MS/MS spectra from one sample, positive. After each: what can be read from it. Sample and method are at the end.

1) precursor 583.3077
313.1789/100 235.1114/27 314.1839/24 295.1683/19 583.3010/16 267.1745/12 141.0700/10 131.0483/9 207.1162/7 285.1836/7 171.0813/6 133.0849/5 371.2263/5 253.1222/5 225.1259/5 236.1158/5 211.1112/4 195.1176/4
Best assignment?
Candidate ion formulas, none certain: C30H47O11+ 0.11. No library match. tR 480 s.

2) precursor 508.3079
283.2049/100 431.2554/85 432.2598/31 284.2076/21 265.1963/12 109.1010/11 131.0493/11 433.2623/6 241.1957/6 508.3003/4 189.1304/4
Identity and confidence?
Ion formula probably C28H46NO5S+. Estimated probability 0.79. tR 408 s.
Assigned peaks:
  m/z 109.1010 C8H13+
  m/z 131.0493 C9H7O+
  m/z 189.1304 C10H21OS+
  m/z 283.2049 C20H27O+
  m/z 431.2554 C26H39O3S+

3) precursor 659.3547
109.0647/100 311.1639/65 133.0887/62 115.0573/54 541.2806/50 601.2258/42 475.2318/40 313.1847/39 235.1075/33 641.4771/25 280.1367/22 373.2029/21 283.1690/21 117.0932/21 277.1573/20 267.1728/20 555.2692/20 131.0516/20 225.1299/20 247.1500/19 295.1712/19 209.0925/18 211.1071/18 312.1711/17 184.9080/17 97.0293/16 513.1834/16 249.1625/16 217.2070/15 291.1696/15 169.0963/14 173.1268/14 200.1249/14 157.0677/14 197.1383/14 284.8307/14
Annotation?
Ion formula probably C35H51N2O10+. This ion alone may not settle the call. Estimated probability 0.81. tR 365 s.
Assigned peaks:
  m/z 97.0293 C5H5O2+
  m/z 109.0647 C7H9O+
  m/z 169.0963 C8H13N2O2+
  m/z 173.1268 C8H17N2O2+
  m/z 209.0925 C10H13N2O3+
  m/z 211.1071 C10H15N2O3+
  m/z 235.1075 C12H15N2O3+
  m/z 247.1500 C19H19+
  m/z 249.1625 C19H21+
  m/z 280.1367 C11H22NO7+
  m/z 283.1690 C19H23O2+
  m/z 291.1696 C16H23N2O3+
  m/z 311.1639 C20H23O3+
  m/z 313.1847 C13H29O8+
  m/z 555.2692 C30H39N2O8+

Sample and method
Species: Euphorbia abdelkuri
Acquired on: Maxis II q-TOF
Preparation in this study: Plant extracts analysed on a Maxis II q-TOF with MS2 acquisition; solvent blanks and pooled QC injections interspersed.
Project: Various plant parts
